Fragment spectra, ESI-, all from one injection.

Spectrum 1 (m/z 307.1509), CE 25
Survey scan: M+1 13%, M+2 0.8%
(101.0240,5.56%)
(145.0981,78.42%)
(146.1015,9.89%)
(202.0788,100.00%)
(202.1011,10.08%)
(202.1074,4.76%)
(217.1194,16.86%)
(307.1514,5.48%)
C12H23N2O7-; most likely C12H24N2O7 as [M-H]-. No structure assigned. Retention 2.1 min.

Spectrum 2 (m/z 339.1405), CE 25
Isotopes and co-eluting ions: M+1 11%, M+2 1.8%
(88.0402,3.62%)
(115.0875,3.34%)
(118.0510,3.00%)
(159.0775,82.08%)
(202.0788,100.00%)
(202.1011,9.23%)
Precursor loses C6H12O6 to 159.0775. Retention 2.2 min.

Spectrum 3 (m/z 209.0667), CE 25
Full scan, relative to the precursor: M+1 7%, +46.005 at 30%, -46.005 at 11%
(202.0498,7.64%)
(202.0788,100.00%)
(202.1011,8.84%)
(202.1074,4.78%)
Ion formula C7H13O7-; adduct and structure open. Much of the strong signal is not assigned to this ion. Retention 2.4 min.

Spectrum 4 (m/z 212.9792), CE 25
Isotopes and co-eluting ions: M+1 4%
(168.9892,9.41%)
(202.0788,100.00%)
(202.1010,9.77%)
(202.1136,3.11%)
Ion formula C4F7O2-; adduct and structure open. Much of the strong signal is not assigned to this ion. Retention 2.5 min.

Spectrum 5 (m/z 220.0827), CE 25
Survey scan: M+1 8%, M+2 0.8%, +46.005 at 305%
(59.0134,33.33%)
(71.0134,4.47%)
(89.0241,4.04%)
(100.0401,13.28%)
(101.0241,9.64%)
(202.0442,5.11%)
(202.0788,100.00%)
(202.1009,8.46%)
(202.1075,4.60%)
Ion formula C8H14NO6-; adduct and structure open. Much of the strong signal is not assigned to this ion. Retention 2.5 min.

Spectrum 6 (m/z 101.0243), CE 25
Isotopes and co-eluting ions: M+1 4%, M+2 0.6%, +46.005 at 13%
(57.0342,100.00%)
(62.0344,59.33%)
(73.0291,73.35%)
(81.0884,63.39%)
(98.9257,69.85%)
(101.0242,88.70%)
Ion formula C4H5O3-; adduct and structure open. Retention 2.5 min.

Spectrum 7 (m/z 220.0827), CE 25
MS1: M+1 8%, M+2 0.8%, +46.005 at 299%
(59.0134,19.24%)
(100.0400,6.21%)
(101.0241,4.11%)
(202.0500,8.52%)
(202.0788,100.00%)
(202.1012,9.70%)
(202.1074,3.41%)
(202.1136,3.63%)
Ion formula C8H14NO6-; adduct and structure open. Much of the strong signal is not assigned to this ion. Retention 2.5 min.

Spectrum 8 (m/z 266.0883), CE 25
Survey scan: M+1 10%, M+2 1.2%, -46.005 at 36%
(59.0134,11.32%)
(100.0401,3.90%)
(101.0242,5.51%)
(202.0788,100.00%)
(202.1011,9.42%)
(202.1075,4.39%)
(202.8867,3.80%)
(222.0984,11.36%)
Ion formula C9H16NO8-; adduct and structure open. This scan alone may not settle the call. Much of the strong signal is not assigned to this ion. Retention 2.6 min.

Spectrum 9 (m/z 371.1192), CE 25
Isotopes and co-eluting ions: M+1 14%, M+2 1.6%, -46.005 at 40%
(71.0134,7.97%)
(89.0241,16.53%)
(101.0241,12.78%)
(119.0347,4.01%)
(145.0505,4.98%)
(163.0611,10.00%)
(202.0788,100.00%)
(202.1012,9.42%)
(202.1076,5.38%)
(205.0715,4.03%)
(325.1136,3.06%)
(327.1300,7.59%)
Ion formula C13H23O12-; adduct and structure open. Much of the strong signal is not assigned to this ion. Retention 2.7 min.

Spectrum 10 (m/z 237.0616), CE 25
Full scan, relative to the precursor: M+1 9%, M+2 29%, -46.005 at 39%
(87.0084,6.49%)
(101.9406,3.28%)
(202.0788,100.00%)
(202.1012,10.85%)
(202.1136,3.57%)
Best ion formula, uncertain: C8H13O8-. This ion alone may not settle the call. Much of the strong signal is not assigned to this ion. Retention 2.9 min.

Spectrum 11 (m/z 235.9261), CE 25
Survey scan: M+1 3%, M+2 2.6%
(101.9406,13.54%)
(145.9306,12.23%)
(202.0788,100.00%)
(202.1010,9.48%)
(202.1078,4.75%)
Reads as inorganic or metal-containing ion. Confidence 0.80. Retention 3.1 min.

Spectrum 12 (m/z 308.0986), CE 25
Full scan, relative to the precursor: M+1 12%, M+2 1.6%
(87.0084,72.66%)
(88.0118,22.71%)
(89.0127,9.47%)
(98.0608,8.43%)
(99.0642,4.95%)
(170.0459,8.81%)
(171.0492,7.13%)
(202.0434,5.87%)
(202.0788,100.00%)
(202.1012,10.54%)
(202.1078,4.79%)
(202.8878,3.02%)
Ion formula C11H18NO9-; adduct and structure open. Much of the strong signal is not assigned to this ion. Retention 3.2 min.

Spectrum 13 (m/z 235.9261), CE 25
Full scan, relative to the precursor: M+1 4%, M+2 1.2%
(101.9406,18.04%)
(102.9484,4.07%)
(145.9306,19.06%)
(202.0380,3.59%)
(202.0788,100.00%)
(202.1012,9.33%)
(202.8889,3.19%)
Reads as inorganic or metal-containing ion. Confidence 0.80. Retention 3.3 min.

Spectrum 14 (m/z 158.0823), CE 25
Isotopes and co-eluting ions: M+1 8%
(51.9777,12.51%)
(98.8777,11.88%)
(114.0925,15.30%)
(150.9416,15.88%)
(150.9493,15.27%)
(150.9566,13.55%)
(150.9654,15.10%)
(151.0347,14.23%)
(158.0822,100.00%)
Best ion formula, uncertain: C7H12NO3-. Retention 3.3 min.

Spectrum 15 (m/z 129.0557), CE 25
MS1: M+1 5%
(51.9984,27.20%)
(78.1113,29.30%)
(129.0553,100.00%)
Ion formula C6H9O3-; adduct and structure open. This scan alone may not settle the call. Retention 3.3 min.

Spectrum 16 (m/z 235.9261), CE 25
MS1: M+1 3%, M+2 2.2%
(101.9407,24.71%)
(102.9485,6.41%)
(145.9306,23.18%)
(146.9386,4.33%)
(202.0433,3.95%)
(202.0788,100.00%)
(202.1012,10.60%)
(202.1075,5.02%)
Reads as inorganic or metal-containing ion. Confidence 0.80. Retention 3.5 min.

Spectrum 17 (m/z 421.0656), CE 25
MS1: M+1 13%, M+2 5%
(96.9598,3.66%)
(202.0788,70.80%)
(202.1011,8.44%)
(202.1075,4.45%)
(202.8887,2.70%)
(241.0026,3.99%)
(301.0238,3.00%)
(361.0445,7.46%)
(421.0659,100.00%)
Best ion formula, uncertain: C12H21O14S-. Retention 3.5 min.

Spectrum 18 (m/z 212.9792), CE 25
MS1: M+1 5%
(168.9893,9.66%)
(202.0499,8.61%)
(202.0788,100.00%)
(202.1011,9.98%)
Ion formula C4F7O2-; adduct and structure open. Much of the strong signal is not assigned to this ion. Retention 3.5 min.

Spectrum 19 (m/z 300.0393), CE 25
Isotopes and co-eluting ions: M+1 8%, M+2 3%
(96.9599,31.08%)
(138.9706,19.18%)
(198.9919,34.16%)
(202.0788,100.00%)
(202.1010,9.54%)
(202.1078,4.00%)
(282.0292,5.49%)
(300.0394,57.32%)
C8H14NO9S-; most likely C8H15NO9S as [M-H]-. No structure assigned. Retention 3.6 min.

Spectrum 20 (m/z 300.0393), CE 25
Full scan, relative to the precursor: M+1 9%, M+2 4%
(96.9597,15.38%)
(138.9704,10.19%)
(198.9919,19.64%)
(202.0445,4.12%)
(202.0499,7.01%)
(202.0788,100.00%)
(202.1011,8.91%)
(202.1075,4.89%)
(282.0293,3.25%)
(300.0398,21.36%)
C8H14NO9S-; most likely C8H15NO9S as [M-H]-. No structure assigned. Much of the strong signal is not assigned to this ion. Retention 3.6 min.

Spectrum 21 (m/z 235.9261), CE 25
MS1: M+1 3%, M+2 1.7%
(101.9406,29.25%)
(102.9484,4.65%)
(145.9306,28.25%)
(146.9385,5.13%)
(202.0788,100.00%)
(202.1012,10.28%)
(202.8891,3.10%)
Reads as inorganic or metal-containing ion. Confidence 0.80. Retention 3.7 min.

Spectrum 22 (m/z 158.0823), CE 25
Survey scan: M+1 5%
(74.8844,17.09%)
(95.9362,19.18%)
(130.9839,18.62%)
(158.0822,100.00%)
Best ion formula, uncertain: C7H12NO3-. Retention 3.7 min.

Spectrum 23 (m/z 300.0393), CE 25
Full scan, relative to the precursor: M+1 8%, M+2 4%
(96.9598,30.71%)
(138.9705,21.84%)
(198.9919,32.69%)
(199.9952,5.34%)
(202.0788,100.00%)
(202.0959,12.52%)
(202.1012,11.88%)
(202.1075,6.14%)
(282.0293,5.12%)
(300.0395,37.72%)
C8H14NO9S-; most likely C8H15NO9S as [M-H]-. No structure assigned. Much of the strong signal is not assigned to this ion. Retention 3.9 min.

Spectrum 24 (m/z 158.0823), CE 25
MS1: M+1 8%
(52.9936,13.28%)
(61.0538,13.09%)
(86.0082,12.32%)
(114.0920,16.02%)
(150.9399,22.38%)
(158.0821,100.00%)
C7H12NO3-; most likely C7H13NO3 as [M-H]-. No structure assigned. Retention 4.1 min.

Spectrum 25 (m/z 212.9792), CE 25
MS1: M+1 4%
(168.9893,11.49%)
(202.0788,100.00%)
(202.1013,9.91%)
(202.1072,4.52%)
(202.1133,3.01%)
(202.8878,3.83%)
Ion formula C4F7O2-; adduct and structure open. Much of the strong signal is not assigned to this ion. Retention 4.1 min.

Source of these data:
Organism or sample type: Homo sapiens
Mass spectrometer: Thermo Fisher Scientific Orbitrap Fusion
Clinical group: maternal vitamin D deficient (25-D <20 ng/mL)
Extract: methanol
Material: infant stool
Sample: chromatography: Reversed phase; Phenomenex Luna C18 (100 mm x 1 mm, 3-micron, 100 angstrom Pore); sample source: Infant Stool MS Ionization
Title: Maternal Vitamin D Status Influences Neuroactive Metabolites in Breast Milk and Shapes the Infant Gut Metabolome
